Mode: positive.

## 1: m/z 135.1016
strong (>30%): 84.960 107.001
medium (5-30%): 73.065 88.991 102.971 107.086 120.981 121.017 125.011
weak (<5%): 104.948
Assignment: Ion formula C6H15O3+; adduct and structure open. Some main peaks are unassigned, so the spectrum may be mixed. RT 1264 s.

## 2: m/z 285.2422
strong (>30%): 171.014 285.243 [C17H33O3+ precursor]
medium (5-30%): 57.034 [C3H5O+] 57.071 [C4H9+] 71.086 [C5H11+] 81.070 [C6H9+] 85.102 [C6H13+] 95.086 [C7H11+] 109.101 [C8H13+] 237.097
Assignment: Tentatively the lipid MG 14:0 (C17H34O4, [M+H-H2O]+). Confidence 0.63. RT 1296 s.

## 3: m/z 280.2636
strong (>30%): 57.071 [C4H9+] 69.070 [C5H9+] 81.070 [C6H9+] 83.086 [C6H11+] 95.086 [C7H11+] 109.101 [C8H13+] 149.023 245.227 [C18H29+ (loss of H2O + NH3)] 263.237 [C18H31O+ (loss of NH3)] 280.263 [C18H34NO+ precursor]
Assignment: Tentatively the lipid FA 18:2 amide (C18H33NO, [M+H]+). Confidence 0.66. RT 1368 s.

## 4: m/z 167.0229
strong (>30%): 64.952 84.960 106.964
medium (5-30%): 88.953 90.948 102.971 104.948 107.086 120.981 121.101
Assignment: Likely inorganic or metal-containing ion. Confidence 0.65. RT 932 s.

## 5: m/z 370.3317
strong (>30%): 324.326 [C21H42NO+ (loss of CH2O2)] 370.332 [C22H44NO3+ precursor]
medium (5-30%): 91.058 161.029 285.010 325.330 355.069
weak (<5%): 86.096 268.263 361.281
Assignment: Ion formula C22H44NO3+; adduct and structure open. A better scan would help confirm this. Confidence 0.97. RT 1328 s.

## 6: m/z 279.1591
strong (>30%): 149.023 [C8H5O3+]
medium (5-30%): 57.071 [C4H9+] 64.884 64.888
weak (<5%): 150.028 154.810 159.084 205.086 215.143 279.158 [C16H23O4+ precursor]
Assignment: Tentatively Dibutyl phthalate, CCCCOC(=O)c1ccccc1C(=O)OCCCC or a related isomer (C16H22O4, [M+H]+). Class: Benzene and substituted derivatives. Confidence 0.66. RT 979 s.
Structure candidates for C16H22O4 [M+H]+, most likely first: Dibutyl phthalate, CCCCOC(=O)c1ccccc1C(=O)OCCCC 0.49 | Butyl isobutyl phthalate, CCCCOC(=O)c1ccccc1C(=O)OCC(C)C 0.21 | Diisobutyl phthalate, CC(C)COC(=O)c1ccccc1C(=O)OCC(C)C 0.05 | Octyl hydrogen phthalate, CCCCCCCCOC(=O)c1ccccc1C(=O)O 0.05 | none of these 0.20

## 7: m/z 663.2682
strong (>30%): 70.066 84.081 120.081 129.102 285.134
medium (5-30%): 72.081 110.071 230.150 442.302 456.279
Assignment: Low-mass fragments fit 129.102 C6H13N2O+, 120.081 C8H10N+, 110.071 C5H8N3+, 84.081 C5H10N+, 72.081 C4H10N+, 70.066 C4H8N+. Often a marker: 120.081 (phenylalanine immonium), 110.071 (histidine immonium), 84.081 (lysine or pipecolate immonium); isomers are possible. RT 763 s.

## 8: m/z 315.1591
strong (>30%): 199.112 [C14H15O+] 225.091 [C15H13O2+ (loss of C4H10O2)] 231.138 [C15H19O2+ (loss of C4H4O2)] 241.122 257.117
medium (5-30%): 145.101 [C11H13+] 185.096 [C13H13O+] 223.113 [C16H15O+ (loss of C3H8O3)] 227.070 [C14H11O3+ (loss of C5H12O)] 283.133 [C18H19O3+ (loss of CH4O)]
Assignment: Ion formula C19H23O4+; adduct and structure open. Confidence 0.96. RT 840 s.

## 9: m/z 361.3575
strong (>30%): 361.357 [C24H45N2+ precursor]
medium (5-30%): 72.081 [C4H10N+] 84.081 [C5H10N+] 98.097 [C6H12N+] 114.092 290.284
weak (<5%): 69.071 [C5H9+] 222.221 [C15H28N+] 225.851 293.294
Assignment: Ion formula C24H45N2+; adduct and structure open. Confidence 0.96. RT 877 s.

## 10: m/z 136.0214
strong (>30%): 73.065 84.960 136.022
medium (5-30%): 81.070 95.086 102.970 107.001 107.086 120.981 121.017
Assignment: Unknown. RT 850 s.

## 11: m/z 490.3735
strong (>30%): 104.107 [C5H14NO+] 490.374 [C26H52NO7+ precursor]
medium (5-30%): 132.102 [C6H14NO2+]
weak (<5%): 60.081 73.029 86.097 105.111
Assignment: [M+H]+ of C26H51NO7; probably LDGCC 16:0, CCCCCCCCCCCCCCCC(=O)OCC(O)COC(OCC[N+](C)(C)C)C(=O)[O-] or a near isomer. Confidence 0.84. RT 1305 s.
Structure candidates for C26H51NO7 [M+H]+, most likely first: LDGCC 16:0, CCCCCCCCCCCCCCCC(=O)OCC(O)COC(OCC[N+](C)(C)C)C(=O)[O-] 0.84 | none of these 0.16

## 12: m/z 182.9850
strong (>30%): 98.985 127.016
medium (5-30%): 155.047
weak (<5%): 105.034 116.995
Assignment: Likely inorganic or metal-containing ion. A better scan would help confirm this. Confidence 0.74. RT 806 s.

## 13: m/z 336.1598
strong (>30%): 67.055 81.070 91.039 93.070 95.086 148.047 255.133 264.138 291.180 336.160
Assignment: Low-mass fragments fit 95.086 C7H11+, 93.070 C7H9+, 91.039 C3H7O3+, 81.070 C6H9+, 67.055 C5H7+. RT 1215 s.

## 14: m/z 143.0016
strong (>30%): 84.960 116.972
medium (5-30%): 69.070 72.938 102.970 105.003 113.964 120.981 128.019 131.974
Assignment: Likely inorganic or metal-containing ion. Confidence 0.80. RT 1013 s.

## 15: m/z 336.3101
strong (>30%): 57.071 [C4H9+] 69.070 [C5H9+] 81.070 [C6H9+] 83.086 [C6H11+] 89.060 95.086 [C7H11+] 97.102 [C7H13+] 109.101 [C8H13+] 151.097 [C6H15O4+] 319.301
Assignment: [M+NH4]+ of C18H38O4; probably Triethylene Glycol Monododecyl Ether, CCCCCCCCCCCCOCCOCCOCCO or a near isomer. Confidence 0.75. RT 1351 s.
Structure candidates for C18H38O4 [M+NH4]+, most likely first: Triethylene Glycol Monododecyl Ether, CCCCCCCCCCCCOCCOCCOCCO 0.75 | 2-[2-[2-(3-methylundecoxy)ethoxy]ethoxy]ethanol, CCCCCCCCC(C)CCOCCOCCOCCO 0.03 | none of these 0.22

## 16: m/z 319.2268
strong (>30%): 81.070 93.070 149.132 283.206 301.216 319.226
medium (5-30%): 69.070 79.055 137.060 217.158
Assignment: Losses from the precursor: H2O to 301.216, 2 H2O to 283.206. Low-mass fragments fit 93.070 C7H9+, 81.070 C6H9+, 79.055 C6H7+, 69.070 C5H9+. RT 1228 s.

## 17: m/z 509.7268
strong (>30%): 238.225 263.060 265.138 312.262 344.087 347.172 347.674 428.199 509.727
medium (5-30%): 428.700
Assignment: Losses from the precursor: C6H10O5 to 347.674. RT 1326 s.

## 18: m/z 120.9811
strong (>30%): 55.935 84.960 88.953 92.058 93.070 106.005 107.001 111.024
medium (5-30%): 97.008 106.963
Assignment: Losses from the precursor: 2 H2O to 84.960. RT 797 s.

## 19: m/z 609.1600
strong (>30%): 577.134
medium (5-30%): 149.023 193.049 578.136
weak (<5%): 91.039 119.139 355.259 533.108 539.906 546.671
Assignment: Tentative formulas, best first: C31H29O13+, score 0.78. Top candidate: [M+H]+ of C31H28O13. Assuming C31H29O13+: peaks explained: 577.134 C30H25O12+, 193.049 C10H9O4+, 149.023 C8H5O3+. Losses from the precursor: CH4O to 577.134. RT 1260 s.

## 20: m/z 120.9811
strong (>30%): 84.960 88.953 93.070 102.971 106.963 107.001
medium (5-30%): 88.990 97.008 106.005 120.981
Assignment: Losses from the precursor: H2O to 102.971, 2 H2O to 84.960. RT 953 s.

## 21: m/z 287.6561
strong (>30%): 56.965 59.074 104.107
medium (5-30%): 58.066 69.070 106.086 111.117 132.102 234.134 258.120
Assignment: Low-mass fragments fit 69.070 C5H9+, 58.066 C3H8N+. RT 1259 s.

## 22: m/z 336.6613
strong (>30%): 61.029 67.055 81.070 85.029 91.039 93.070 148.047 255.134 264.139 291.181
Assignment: Low-mass fragments fit 93.070 C7H9+, 91.039 C3H7O3+, 85.029 C4H5O2+, 81.070 C6H9+, 67.055 C5H7+, 61.029 C2H5O2+. RT 1215 s.

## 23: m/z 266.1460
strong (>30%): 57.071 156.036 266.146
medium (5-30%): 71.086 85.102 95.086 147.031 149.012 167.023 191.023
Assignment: Low-mass fragments fit 57.071 C4H9+. RT 1366 s.

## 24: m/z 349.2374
strong (>30%): 215.179 [C16H23+] 229.195 [C17H25+] 239.180 [C18H23+] 257.190 [C18H25O+ (loss of C3H8O3)] 331.263 349.237 [C21H33O4+ precursor]
medium (5-30%): 95.086 [C7H11+] 119.086 [C9H11+] 133.101 [C10H13+] 173.133 [C13H17+]
Assignment: Ion formula C21H33O4+; adduct and structure open. Confidence 0.99. RT 1242 s.

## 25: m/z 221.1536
strong (>30%): 57.071 [C4H9+] 64.930 111.081 [C7H11O+] 193.159 [C13H21O+ (loss of CO)] 221.154 [C14H21O2+ precursor]
medium (5-30%): 133.101 [C10H13+ (loss of C4H8O2)] 137.096 [C9H13O+ (loss of C5H8O)] 153.091 [C9H13O2+ (loss of C5H8)] 165.091 [C10H13O2+ (loss of C4H8)] 175.149 [C13H19+ (loss of CH2O2)]
Assignment: Ion C14H21O2+, likely [M+H]+ of C14H20O2; structure open. Confidence 0.76. RT 1017 s.
Structure candidates for C14H20O2 [M+H]+, most likely first: 2,6-Di-tert-butyl-1,4-benzoquinone, CC(C)(C)C1=CC(=O)C=C(C(C)(C)C)C1=O 0.14 | 3,5-Di-tert-butyl-o-benzoquinone, CC(C)(C)C1=CC(=O)C(=O)C(C(C)(C)C)=C1 0.07 | CC(C)(C)C1=CC(=O)C(C(C)(C)C)=CC1=O 0.05 | none of these 0.74

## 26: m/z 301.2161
strong (>30%): 104.107 283.206 [C20H27O+ (loss of H2O)] 301.216 [C20H29O2+ precursor]
medium (5-30%): 69.070 [C5H9+] 132.102 147.081 [C10H11O+] 199.112 [C14H15O+] 217.159 [C15H21O+ (loss of C5H8O)] 234.134 265.195
Assignment: Ion formula C20H29O2+; adduct and structure open. Confidence 0.97. RT 1270 s.

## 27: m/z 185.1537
strong (>30%): 69.070 [C5H9+] 83.086 [C6H11+] 107.086 [C8H11+ (loss of C3H10O2)] 114.956 116.972 117.980 132.967 149.133 [C11H17+ (loss of 2 H2O)] 161.969 167.144 [C11H19O+ (loss of H2O)]
Assignment: Ion C11H21O2+, likely [M+H]+ of C11H20O2; structure open. Confidence 0.93. RT 1038 s.

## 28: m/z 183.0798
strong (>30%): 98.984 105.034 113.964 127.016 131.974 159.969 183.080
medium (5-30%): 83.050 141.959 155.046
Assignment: Losses from the precursor: C6H6 to 105.034. Low-mass fragments fit 83.050 C5H7O+. RT 946 s.

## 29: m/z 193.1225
strong (>30%): 147.117 [C11H15+ (loss of CH2O2)] 151.112 [C10H15O+ (loss of C2H2O)] 175.112 [C12H15O+ (loss of H2O)] 193.122 [C12H17O2+ precursor]
medium (5-30%): 91.055 [C7H7+] 95.050 [C6H7O+ (loss of C6H10O)] 105.070 [C8H9+ (loss of C4H8O2)] 111.044 [C6H7O2+ (loss of C6H10)] 133.102 [C10H13+ (loss of C2H4O2)] 149.097 [C10H13O+ (loss of C2H4O)]
Assignment: Tentatively Jasmonic acid, CCC=CCC1C(=O)CCC1CC(=O)O (C12H18O3, [M+H-H2O]+). Confidence 0.56. RT 968 s.
Structure candidates for C12H18O3 [M+H-H2O]+, most likely first: Jasmonic acid, CCC=CCC1C(=O)CCC1CC(=O)O 0.56 | none of these 0.44

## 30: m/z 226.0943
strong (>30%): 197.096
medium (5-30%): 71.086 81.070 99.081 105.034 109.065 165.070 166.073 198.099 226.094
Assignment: Ion formula C15H13O2+; adduct and structure open. What was isolated is the M+1 isotope of that ion. Confidence 0.98. RT 1109 s.

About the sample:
Organism: Pavona decussata
Mass spectrometer: ThermoTM Q-ExactiveTM mass spectrometer
Study design: Thermal stress bleaching of the coral Pavona decussata was modelled by heating aquarium water from 26 C to 35 C. Metabolite extracts were compared between groups by LC-MS.
Preparation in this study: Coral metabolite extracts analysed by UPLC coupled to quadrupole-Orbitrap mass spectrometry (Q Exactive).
Run details: material: coral
Study: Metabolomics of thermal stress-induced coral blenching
